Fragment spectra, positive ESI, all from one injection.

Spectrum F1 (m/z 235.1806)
>20% at m/z 113.035	135.080 [C9H11O+]	135.091 [C8H11N2+]	147.091 [C9H11N2+]	194.117	217.169 [C14H21N2+]	235.180 [precursor].
5-20% at m/z 95.024 [C4H3N2O+]	109.029	123.055 [C6H7N2O+].
Identity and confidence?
Ion formula probably C14H23N2O+. Eluted at 453 s.

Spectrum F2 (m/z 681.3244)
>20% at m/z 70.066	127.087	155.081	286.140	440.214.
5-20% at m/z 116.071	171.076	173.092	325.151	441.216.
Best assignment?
Small ions: 171.076 C7H11N2O3+, 116.071 C5H10NO2+, 70.066 C4H8N+. Often a marker: 70.066 (proline immonium); isomers are possible. No confident formula. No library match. Eluted at 452 s.

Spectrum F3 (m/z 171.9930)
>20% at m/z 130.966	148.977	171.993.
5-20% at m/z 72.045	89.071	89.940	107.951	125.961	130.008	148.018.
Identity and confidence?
Reads as inorganic or metal-containing ion. Eluted at 452 s.

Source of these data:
Organisms in the study include: Maribacter ulvicola strain DSM 15366, Algoriphagus sp. PR1, Zobellia uliginosa, Labrenzia sp. 011
Study design: Marine bacteria were cultured in marine broth and extracted by solid-phase extraction with stepwise methanol elution (20, 50, 100%). The data are for metabolite profiling of the extracts, with no defined comparison.
This injection: extract: SPE with methanol steps (20, 50, 100%); medium: marine broth
Study: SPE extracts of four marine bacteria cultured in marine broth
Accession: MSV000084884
